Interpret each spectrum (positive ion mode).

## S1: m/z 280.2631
55.0545	13	C4H7+
57.0701	18	C4H9+
67.0542	51	C5H7+
69.0698	32	C5H9+
71.0855	14	C5H11+
81.0698	75	C6H9+
83.0854	39	C6H11+
91.0542	11	C7H7+
93.0697	16	C7H9+
95.0854	81	C7H11+
97.1010	28	C7H13+
105.0698	26	C8H9+
107.0852	19	C8H11+
109.1010	57	C8H13+
110.1046	9
111.1166	9	C8H15+
119.0852	13	C9H11+
121.1010	19	C9H13+
122.0964	26	C8H12N+
123.0802	9	C8H11O+
123.1166	32	C9H15+
133.0646	100
133.1010	19	C10H13+
135.1165	13	C10H15+
137.1321	16	C10H17+
147.1165	12	C11H15+
149.0233	12
149.1323	9	C11H17+
150.0264	10
161.1323	11
163.1483	12	C12H19+
183.0644	13
240.1386	22
245.2262	28	C18H29+
263.2366	40	C18H31O+
280.2633	47	C18H34NO+ (precursor)
Annotation?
Composition C18H34NO+; not identified further. Observed at 6.3 min.

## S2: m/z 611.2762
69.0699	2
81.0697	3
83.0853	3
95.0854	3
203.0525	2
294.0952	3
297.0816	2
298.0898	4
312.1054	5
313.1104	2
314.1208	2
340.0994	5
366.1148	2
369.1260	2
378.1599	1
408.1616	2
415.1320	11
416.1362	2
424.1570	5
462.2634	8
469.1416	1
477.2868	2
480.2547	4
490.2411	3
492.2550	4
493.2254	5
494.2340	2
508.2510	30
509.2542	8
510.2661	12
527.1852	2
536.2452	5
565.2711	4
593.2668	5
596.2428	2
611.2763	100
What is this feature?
Losses from the precursor: H2O to 593.2668, CH2O2 to 565.2711, C2H5NO2 to 536.2452. Small ions: 95.0854 C7H11+, 83.0853 C6H11+, 81.0697 C6H9+, 69.0699 C5H9+. Tentative formulas, best first: C33H43N2O7S+, score 0.14. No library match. Observed at 6.4 min.

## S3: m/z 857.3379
169.0470	3
195.0625	55	C8H12NaO4+
255.0836	15	C10H16NaO6+
281.0990	100	C12H18NaO6+
282.1026	8
341.1194	13	C14H22NaO8+
367.1354	62	C16H24NaO8+
368.1395	8
427.1562	15	C18H28NaO10+
453.1722	42	C20H30NaO10+
454.1743	6
513.1942	11
539.2090	21	C24H36NaO12+
540.2114	4
599.2283	7	C26H40NaO14+
625.2454	11	C28H42NaO14+
685.2597	3
711.2805	5	C32H48NaO16+
857.3373	75	C38H58NaO20+ (precursor)
What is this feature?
Ion C38H58NaO20+, likely [M+Na]+ of C38H58O20; structure open. Observed at 6.4 min.
Structure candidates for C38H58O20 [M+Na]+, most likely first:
22% CC(=O)OC(C)CC(=O)OC(C)CC(=O)OC(C)CC(=O)OC(C)CC(=O)OC(C)CC(=O)OC(C)CC(=O)OC(C)CC(=O)OC(C)CC(=O)OC(C)CC(=O)O (in silico)
78% none of these

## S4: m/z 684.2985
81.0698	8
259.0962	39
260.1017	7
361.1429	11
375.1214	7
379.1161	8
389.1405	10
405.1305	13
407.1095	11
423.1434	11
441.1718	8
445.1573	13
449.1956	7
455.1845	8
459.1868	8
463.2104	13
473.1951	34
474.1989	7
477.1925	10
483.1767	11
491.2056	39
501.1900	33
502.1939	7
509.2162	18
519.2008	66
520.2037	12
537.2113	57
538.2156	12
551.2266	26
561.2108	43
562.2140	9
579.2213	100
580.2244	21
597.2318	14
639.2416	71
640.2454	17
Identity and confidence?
Losses from the precursor: C2H7N to 639.2416. Small ions: 81.0698 C6H9+. No confident formula. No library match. Observed at 6.4 min.

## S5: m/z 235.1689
57.0701	13	C4H9+ (piece *C(C)(C)C)
123.0439	1	C7H7O2+
179.1063	20	C11H15O2+ (piece *c1cc(C=O)cc(C(C)(C)C)c1O)
180.1098	1
191.0697	1
217.0854	2
235.1688	100	C15H23O2+ (precursor)
What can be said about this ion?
Likely 3,5-Ditert-butyl-4-hydroxybenzaldehyde, CC(C)(C)c1cc(C=O)cc(C(C)(C)C)c1O (C15H22O2, [M+H]+). Observed at 6.5 min.
Structure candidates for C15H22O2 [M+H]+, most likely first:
88% 3,5-Ditert-butyl-4-hydroxybenzaldehyde, CC(C)(C)c1cc(C=O)cc(C(C)(C)C)c1O
6% 3,5-Di-tert-butylsalicylaldehyde, CC(C)(C)c1cc(C=O)c(O)c(C(C)(C)C)c1
6% none of these

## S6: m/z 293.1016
55.0181	3
55.0544	4
67.0542	4	C5H7+
69.0699	3
81.0698	6	C6H9+
93.0698	4	C7H9+
95.0489	4	C6H7O+
95.0853	7	C7H11+
105.0696	4
107.0854	4
109.0645	4
109.1010	3
119.0854	4
121.1008	3
125.0960	8	C8H13O+
133.1010	5	C10H13+
141.0910	4	C8H13O2+
145.1010	3
151.1114	3
159.1161	3
163.1112	4
177.1272	4
201.0909	6	C13H13O2+
203.1065	3
205.1219	17	C13H17O2+
213.0906	6	C14H13O2+
219.1740	11
229.0857	23	C14H13O3+
231.1006	5	C14H15O3+
233.1165	10
239.0694	6	C15H11O3+
257.0804	100	C15H13O4+
258.0837	8
275.0909	35	C15H15O5+
275.2000	13
293.1017	6	C15H17O6+ (precursor)
Which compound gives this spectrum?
Likely Altenuene, COc1cc(O)c2c(c1)C1=CC(O)C(O)CC1(C)OC2=O (C15H16O6, [M+H]+). Observed at 6.4 min.
Structure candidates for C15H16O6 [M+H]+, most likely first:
86% Altenuene, COc1cc(O)c2c(c1)C1=CC(O)C(O)CC1(C)OC2=O
14% none of these

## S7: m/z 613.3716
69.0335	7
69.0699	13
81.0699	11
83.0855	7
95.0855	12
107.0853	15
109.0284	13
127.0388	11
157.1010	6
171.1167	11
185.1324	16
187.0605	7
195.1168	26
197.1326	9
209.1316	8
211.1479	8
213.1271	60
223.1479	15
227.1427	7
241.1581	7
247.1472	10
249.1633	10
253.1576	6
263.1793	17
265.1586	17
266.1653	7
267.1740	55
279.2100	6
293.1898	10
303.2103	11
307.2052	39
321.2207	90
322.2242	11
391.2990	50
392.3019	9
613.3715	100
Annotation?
Tentative formulas, best first: C36H53O8+, score 0.77. Top candidate: [M+H]+ of C36H52O8. Under C36H53O8+: fragments: 391.2990 C28H39O+, 321.2207 C23H29O+, 307.2052 C22H27O+, 303.2103 C23H27+, 293.1898 C21H25O+, 279.2100 C21H27+, 267.1740 C19H23O+, 265.1586 C19H21O+, 263.1793 C20H23+, 253.1576 C18H21O+, 249.1633 C19H21+, 247.1472 C19H19+, 241.1581 C17H21O+, 227.1427 C16H19O+, 223.1479 C17H19+, 213.1271 C15H17O+, 211.1479 C16H19+, 209.1316 C16H17+, 197.1326 C15H17+, 195.1168 C15H15+, 187.0605 C8H11O5+, 185.1324 C14H17+, 171.1167 C13H15+, 157.1010 C12H13+, 127.0388 C6H7O3+, 109.0284 C6H5O2+, 107.0853 C8H11+, 95.0855 C7H11+, 83.0855 C6H11+, 81.0699 C6H9+, 69.0699 C5H9+, 69.0335 C4H5O+. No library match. Observed at 6.4 min.

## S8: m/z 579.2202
69.0698	30	C5H9+
81.0698	26	C6H9+
85.0646	17	C5H9O+
99.0803	16	C6H11O+
139.0752	12	C8H11O2+
231.1010	17	C14H15O3+
259.0960	70	C15H15O4+
260.1028	22
261.1115	17	C15H17O4+
361.1427	18	C23H21O4+
363.1221	13	C22H19O5+
375.1217	12	C23H19O5+
377.1378	20	C23H21O5+
379.1161	18	C22H19O6+
387.1204	11
389.1375	19	C24H21O5+
395.1487	11	C23H23O6+
405.1317	31	C24H21O6+
421.1251	12
423.1431	27	C24H23O7+
431.1944	13
451.1370	13	C25H23O8+
455.1844	15	C29H27O5+
459.1893	11
463.2104	15	C28H31O6+
473.1948	50	C29H29O6+
477.1936	11
483.1753	17
491.2054	67	C29H31O7+
492.2088	12
501.1898	48	C30H29O7+
519.2004	100	C30H31O8+
520.2043	19
537.2109	73	C30H33O9+
538.2139	13
579.2210	65	C32H35O10+ (precursor)
Identity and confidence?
Ion C32H35O10+, likely [M+H]+ of C32H34O10; structure open. Observed at 6.4 min.

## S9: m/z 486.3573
69.0699	19	C5H9+
71.0854	6	C5H11+
81.0698	15	C6H9+
83.0854	14	C6H11+
95.0854	19	C7H11+
107.0854	9	C8H11+
109.1012	6	C8H13+
113.0958	6	C7H13O+
121.1011	8	C9H13+
123.1166	10	C9H15+
135.1166	5	C10H15+
137.1323	5	C10H17+
161.1319	12	C12H17+
173.0958	5	C12H13O+
179.1430	5	C12H19O+
185.0955	6	C13H13O+
187.1116	6	C13H15O+
199.1117	7	C14H15O+
201.0902	5	C13H13O2+
213.0914	5	C14H13O2+
213.1270	5	C15H17O+
225.1274	5	C16H17O+
227.1425	24	C16H19O+
229.1220	8	C15H17O2+
241.1220	7	C16H17O2+
253.1212	8	C17H17O2+
273.1118	5	C16H17O4+
281.1529	20
283.1317	10
405.2787	11	C28H37O2+
423.2887	95	C28H39O3+
424.2921	16
441.2994	100	C28H41O4+
442.3021	16
451.2443	5
469.2572	10
Annotation?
Tentative composition C30H48NO4+. Observed at 6.3 min.

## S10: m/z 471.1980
55.0545	7	C4H7+
69.0698	18	C5H9+
71.0855	8	C5H11+
81.0697	18	C6H9+
83.0853	14	C6H11+
95.0853	28	C7H11+
107.0853	11	C8H11+
109.1009	8	C8H13+
113.0958	11	C7H13O+
119.0854	6	C9H11+
121.1007	10	C9H13+
123.1163	10	C9H15+
133.1011	6	C10H13+
137.1324	6	C10H17+
161.1326	6	C12H17+
187.1112	10	C13H15O+
219.1005	9	C13H15O3+
229.1214	14	C15H17O2+
236.1489	7
239.1070	6	C16H15O2+
241.1215	8	C16H17O2+
265.1230	5
283.1318	14	C18H19O3+
285.1482	6	C18H21O3+
311.1265	6	C19H19O4+
313.1804	5	C20H25O3+
351.1570	7	C20H24NaO4+
383.1822	46	C21H28NaO5+
384.1856	5
425.2687	6
427.1693	99
428.1712	12
429.2985	7
439.1716	11	C23H28NaO7+
453.2674	6
471.1989	100	C24H32NaO8+ (precursor)
Best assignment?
Ion C24H32NaO8+, likely [M+Na]+ of C24H32O8; structure open. Observed at 6.4 min.

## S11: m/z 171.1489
55.0544	3	C4H7+
72.0443	29	C3H6NO+
83.0853	8	C6H11+
84.0442	4	C4H6NO+
88.9523	3
89.0708	58	C3H9N2O+
100.1119	18	C6H14N+
109.1010	2
111.0439	3
130.0498	8
142.1462	6
148.9767	6
153.0907	2
171.1488	100	C9H19N2O+ (precursor)
What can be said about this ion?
Tentatively 3-Cyclohexyl-1,1-dimethylurea, CN(C)C(=O)NC1CCCCC1 (C9H18N2O, [M+H]+). Observed at 6.3 min.
Structure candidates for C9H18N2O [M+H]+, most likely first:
62% 3-Cyclohexyl-1,1-dimethylurea, CN(C)C(=O)NC1CCCCC1
38% none of these

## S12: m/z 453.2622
55.0181	19	C3H3O+
55.0545	15	C4H7+
69.0699	31	C5H9+
71.0855	18	C5H11+
81.0698	71	C6H9+
83.0854	40	C6H11+
95.0854	77	C7H11+
109.1011	17	C8H13+
113.0959	25	C7H13O+
123.1166	24	C9H15+
137.1324	22	C10H17+
151.1479	14	C11H19+
203.0701	24	C12H11O3+
211.1114	18	C15H15O+
229.0855	27	C14H13O3+
239.1063	54	C16H15O2+
241.1218	16	C16H17O2+
243.1014	16	C15H15O3+
257.1168	71	C16H17O3+
265.0843	14
265.1204	16
267.0999	25
283.1311	48
293.1168	63	C19H17O3+
295.1306	16
311.1271	77	C19H19O4+
313.2730	22
323.1632	40	C21H23O3+
333.1482	16
335.1639	14	C22H23O3+
351.1577	31	C22H23O4+
407.2561	14	C27H35O3+
417.2402	17	C28H33O3+
425.2677	34	C27H37O4+
435.2514	56	C28H35O4+
453.2613	100	C28H37O5+ (precursor)
Best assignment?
Tentative composition C28H37O5+. Observed at 6.4 min.

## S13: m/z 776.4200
58.0653	100	C3H8N+
70.0651	24	C4H8N+
100.1119	79	C6H14N+
107.0490	7	C7H7O+
114.0548	6	C5H8NO2+
131.0489	6	C9H7O+
197.1282	3
200.1068	5	C13H14NO+
218.1171	13	C13H16NO2+
228.1015	10	C14H14NO2+
234.1120	11	C13H16NO3+
246.1121	6	C14H16NO3+
269.1282	4
297.1228	7	C17H17N2O3+
303.1335	10	C16H19N2O4+
303.1697	29	C17H23N2O3+
304.1728	3
315.1338	12	C17H19N2O4+
331.2361	4
333.1434	6	C17H21N2O5+
348.1912	4	C18H26N3O4+
355.2367	3
383.2318	5	C23H31N2O3+
388.1857	13	C20H26N3O5+
390.2015	4
400.1856	90	C21H26N3O5+
401.1888	14
411.2270	10	C24H31N2O4+
418.1961	13	C21H28N3O6+
442.2325	7	C24H32N3O5+
444.2850	4
515.2856	13	C27H39N4O6+
527.2855	24	C28H39N4O6+
528.2892	5
758.4095	12	C42H56N5O8+
759.4129	4
Best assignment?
Ion C42H58N5O9+, likely [M+H]+ of C42H57N5O9; structure open. Likely class: Peptidomimetics. Observed at 6.5 min.

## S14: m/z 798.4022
149.0808	3	C6H13O4+
178.0710	4	C6H12NO5+
194.0787	2	C8H13NNaO3+
223.0963	3	C12H15O4+
224.1039	2	C13H15NNaO+
234.1335	6	C10H20NO5+
235.1408	2	C11H20N2NaO2+
254.1109	2	C9H17N3NaO4+
267.1099	5	C14H16N2NaO2+
279.1315	8	C12H20N2NaO4+
281.1258	2	C15H18N2NaO2+
309.1203	5	C16H18N2NaO3+
310.1280	3
310.1732	3	C13H25N3NaO4+
311.1360	32	C16H20N2NaO3+
312.1395	3
338.1482	2
412.1823	2
436.2198	14
437.2245	3
452.2154	2	C23H31N3NaO5+
464.2136	2
478.2306	9	C25H33N3NaO5+
523.2543	2
537.2753	5	C34H37N2O4+
549.2679	15
550.2701	7
565.2607	3	C28H38N4NaO7+
566.2657	6
580.2833	3	C40H38NO3+
594.2527	5
595.3019	3
608.2677	3	C29H39N5NaO8+
623.2900	3
730.3385	3	C37H49N5NaO9+
798.4024	100	C42H57N5NaO9+ (precursor)
What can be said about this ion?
Ion C42H57N5NaO9+, likely [M+Na]+ of C42H57N5O9; structure open. Likely class: Peptidomimetics. Another ion of the same compound would help confirm this. Observed at 6.5 min.

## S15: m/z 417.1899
55.0181	31	C3H3O+
55.0545	6	C4H7+
69.0335	12	C4H5O+
69.0699	7	C5H9+
83.0491	5	C5H7O+
83.0853	6	C6H11+
93.0698	4	C7H9+
111.0803	100	C7H11O+
112.0837	4
119.0854	6	C9H11+
156.1017	9
161.1322	5	C12H17+
168.1016	9
200.0915	34
201.0939	4
214.1072	6
229.0856	4
233.0801	5	C13H13O4+
275.0909	7	C15H15O5+
285.1119	14	C17H17O4+
289.1068	8	C16H17O5+
299.0910	31	C17H15O5+
307.1165	13	C16H19O6+
311.0910	5
317.1013	17	C17H17O6+
319.1178	5	C17H19O6+
326.2105	5
339.1586	5	C21H23O4+
344.2212	5
367.1532	19	C22H23O5+
380.2581	6
385.1638	35	C22H25O6+
386.1684	5
398.2683	32
399.2714	13
417.1889	11	C23H29O7+ (precursor)
Annotation?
Ion C23H29O7+, likely [M+H]+ of C23H28O7; structure open. Observed at 6.5 min.

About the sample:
Organism: Alternaria
Instrument: Q Exactive
Study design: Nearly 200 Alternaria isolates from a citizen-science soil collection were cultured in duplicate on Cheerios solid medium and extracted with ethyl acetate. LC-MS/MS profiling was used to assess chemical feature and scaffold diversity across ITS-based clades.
Extract: ethyl acetate
Time: 3 weeks
Method: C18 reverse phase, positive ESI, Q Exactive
Material: fungal culture extract
Project: Chemical and Genetic Fungal Diversity
Keywords: LCMS, ALTERNARIA
Accession: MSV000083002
